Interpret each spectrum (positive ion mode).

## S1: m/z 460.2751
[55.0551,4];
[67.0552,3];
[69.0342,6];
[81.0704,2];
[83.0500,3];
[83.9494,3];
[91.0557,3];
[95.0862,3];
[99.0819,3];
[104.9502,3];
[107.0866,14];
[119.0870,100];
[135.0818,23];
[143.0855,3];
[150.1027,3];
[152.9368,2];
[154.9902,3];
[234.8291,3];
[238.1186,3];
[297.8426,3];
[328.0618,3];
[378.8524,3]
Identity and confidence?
Ion formula probably C26H38NO6+. A better scan would help confirm this. (p = 0.57). Eluted at 7.1 min.
Fragment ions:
  135.0818 C9H11O+
  119.0870 C9H11+
  107.0866 C8H11+
  69.0342 C4H5O+

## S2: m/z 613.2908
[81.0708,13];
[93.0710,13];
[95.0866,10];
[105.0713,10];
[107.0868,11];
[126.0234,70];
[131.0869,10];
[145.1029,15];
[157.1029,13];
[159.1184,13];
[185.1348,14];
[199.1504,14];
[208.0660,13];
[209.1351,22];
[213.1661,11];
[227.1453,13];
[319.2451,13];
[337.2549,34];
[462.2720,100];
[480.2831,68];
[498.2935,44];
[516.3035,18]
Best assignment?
Tentatively 3-Sulfocholyltaurine, CC(CCC(=O)NCCS(=O)(=O)O)C1CCC2C3C(O)CC4CC(OS(=O)(=O)O)CCC4(C)C3CC(O)C12C or a related isomer (C26H45NO10S2, [M+NH4]+). Likely class: Steroids and steroid derivatives. (p = 0.52). Eluted at 7.2 min.
Fragment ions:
  498.2935 C23H48NO6S2+
  213.1661 C13H25S+
  209.1351 C13H21S+
  199.1504 C12H23S+
  185.1348 C11H21S+
  159.1184 C12H15+
  131.0869 C10H11+
  126.0234 C2H8NO3S+
  107.0868 C8H11+
  105.0713 C8H9+
  95.0866 C7H11+
  93.0710 C7H9+
  81.0708 C6H9+
Structure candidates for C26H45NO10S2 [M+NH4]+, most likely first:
  3-Sulfocholyltaurine, CC(CCC(=O)NCCS(=O)(=O)O)C1CCC2C3C(O)CC4CC(OS(=O)(=O)O)CCC4(C)C3CC(O)C12C, p=0.26
  CC(CCC(=O)NCCS(=O)(=O)O)C1CCC2C3C(OS(=O)(=O)O)CC4CC(O)CCC4(C)C3CC(O)C12C, p=0.16
  none of these, p=0.58

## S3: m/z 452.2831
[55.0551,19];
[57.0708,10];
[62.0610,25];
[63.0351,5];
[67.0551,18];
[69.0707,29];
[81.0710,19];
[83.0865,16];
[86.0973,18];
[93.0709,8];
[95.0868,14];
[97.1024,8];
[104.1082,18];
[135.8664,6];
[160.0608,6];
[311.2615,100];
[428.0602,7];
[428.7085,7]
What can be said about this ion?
Ion formula probably C21H43NO7P+. Likely class: Glycerophospholipids. A better scan would help confirm this. (p = 0.87). Eluted at 7.2 min.
Fragment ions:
  160.0608 C6H10NO4+
  104.1082 C5H14NO+
  97.1024 C7H13+
  95.0868 C7H11+
  93.0709 C7H9+
  86.0973 C5H12N+
  83.0865 C6H11+
  81.0710 C6H9+
  69.0707 C5H9+
  67.0551 C5H7+
  62.0610 C2H8NO+
  57.0708 C4H9+
  55.0551 C4H7+

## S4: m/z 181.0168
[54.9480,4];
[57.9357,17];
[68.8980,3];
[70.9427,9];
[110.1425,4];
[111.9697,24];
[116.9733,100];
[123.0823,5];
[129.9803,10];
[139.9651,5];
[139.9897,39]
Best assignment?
Reads as inorganic or metal-containing ion. (p = 0.80). Eluted at 7.2 min.

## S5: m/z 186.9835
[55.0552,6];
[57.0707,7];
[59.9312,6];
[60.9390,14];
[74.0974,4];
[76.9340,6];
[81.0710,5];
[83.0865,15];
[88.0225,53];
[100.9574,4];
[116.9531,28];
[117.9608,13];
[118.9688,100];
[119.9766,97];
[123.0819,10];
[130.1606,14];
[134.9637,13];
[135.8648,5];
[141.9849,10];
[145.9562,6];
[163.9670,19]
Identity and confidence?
Reads as inorganic or metal-containing ion. (p = 0.80). Eluted at 7.2 min.

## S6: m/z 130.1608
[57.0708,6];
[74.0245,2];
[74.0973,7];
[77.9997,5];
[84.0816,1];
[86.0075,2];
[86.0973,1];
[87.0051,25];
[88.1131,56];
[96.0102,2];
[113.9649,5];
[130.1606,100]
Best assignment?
Losses from the precursor: C3H6 to 88.1131, C4H8 to 74.0973. Small ions: 88.1131 C5H14N+, 74.0973 C4H12N+, 57.0708 C4H9+. Eluted at 7.2 min.

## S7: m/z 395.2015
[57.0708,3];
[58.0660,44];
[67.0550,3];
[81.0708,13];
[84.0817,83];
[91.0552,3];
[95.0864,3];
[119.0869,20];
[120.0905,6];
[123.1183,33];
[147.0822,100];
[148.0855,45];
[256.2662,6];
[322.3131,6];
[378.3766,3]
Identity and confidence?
Ion formula probably C23H27N2O4+. (p = 0.62). Eluted at 7.2 min.
Fragment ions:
  123.1183 C9H15+
  119.0869 C9H11+
  84.0817 C5H10N+
  81.0708 C6H9+
  58.0660 C3H8N+

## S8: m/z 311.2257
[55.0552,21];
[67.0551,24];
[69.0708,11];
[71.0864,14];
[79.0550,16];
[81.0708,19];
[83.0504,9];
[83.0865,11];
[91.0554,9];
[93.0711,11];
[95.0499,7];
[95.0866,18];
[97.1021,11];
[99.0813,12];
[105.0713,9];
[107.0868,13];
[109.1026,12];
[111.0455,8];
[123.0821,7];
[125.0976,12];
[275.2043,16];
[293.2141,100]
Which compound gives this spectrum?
Ion formula probably C18H31O4+. A better scan would help confirm this. (p = 0.86). Eluted at 7.2 min.
Fragment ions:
  293.2141 C18H29O3+ loss of H2O
  125.0976 C8H13O+
  123.0821 C8H11O+
  111.0455 C6H7O2+
  109.1026 C8H13+
  107.0868 C8H11+
  105.0713 C8H9+
  99.0813 C6H11O+
  97.1021 C7H13+
  95.0866 C7H11+
  95.0499 C6H7O+
  93.0711 C7H9+
  91.0554 C7H7+
  83.0865 C6H11+
  83.0504 C5H7O+
  81.0708 C6H9+
  79.0550 C6H7+
  71.0864 C5H11+
  69.0708 C5H9+
  67.0551 C5H7+
  55.0552 C4H7+

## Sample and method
Organism: Mus musculus
Instrument: Q Exactive
Dataset: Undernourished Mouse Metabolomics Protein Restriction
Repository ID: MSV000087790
